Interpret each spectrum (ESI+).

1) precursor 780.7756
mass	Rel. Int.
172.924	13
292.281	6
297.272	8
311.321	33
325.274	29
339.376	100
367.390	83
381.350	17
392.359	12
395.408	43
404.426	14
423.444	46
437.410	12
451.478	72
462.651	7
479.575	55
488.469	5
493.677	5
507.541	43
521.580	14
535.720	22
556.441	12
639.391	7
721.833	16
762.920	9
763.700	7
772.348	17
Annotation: Tentative composition C50H102NO4+. This scan alone may not settle the call. Retention 73.5 min.

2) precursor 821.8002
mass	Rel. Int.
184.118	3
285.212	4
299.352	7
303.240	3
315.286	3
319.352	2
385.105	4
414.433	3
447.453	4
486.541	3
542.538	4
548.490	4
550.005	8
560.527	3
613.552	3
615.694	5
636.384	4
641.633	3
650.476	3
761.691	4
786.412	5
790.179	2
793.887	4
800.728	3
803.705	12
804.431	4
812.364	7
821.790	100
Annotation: Tentative composition C52H105N2O4+. Another ion of the same compound would help confirm this. Retention 73.5 min.

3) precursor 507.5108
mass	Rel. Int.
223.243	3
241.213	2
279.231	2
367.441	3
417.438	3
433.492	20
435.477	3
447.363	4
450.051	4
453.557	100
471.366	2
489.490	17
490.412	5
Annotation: Tentative composition C34H67O2+. This scan alone may not settle the call. Some main peaks are unassigned, so the spectrum may be mixed. Retention 73.6 min.

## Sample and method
Organism or sample type: Mus musculus
MS platform: LTQ Orbitrap Velos
Study design: Lipidomics of C57BL/6J mouse cortex after infection with wild-type West Nile virus, an E218A mutant, or mock inoculation with PBS. Samples were collected at 1, 2, 4 and 6 days after infection with 5 mice per group.
Method: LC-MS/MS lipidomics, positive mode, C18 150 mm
Strain: C57BL/6J
Extract: MPLEx chloroform/methanol, lipid phase
Material: brain cortex
Time: 1 days
Treatment: West Nile virus E218A mutant
Study: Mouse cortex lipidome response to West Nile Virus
Tags: omics, lipidomics, WNV
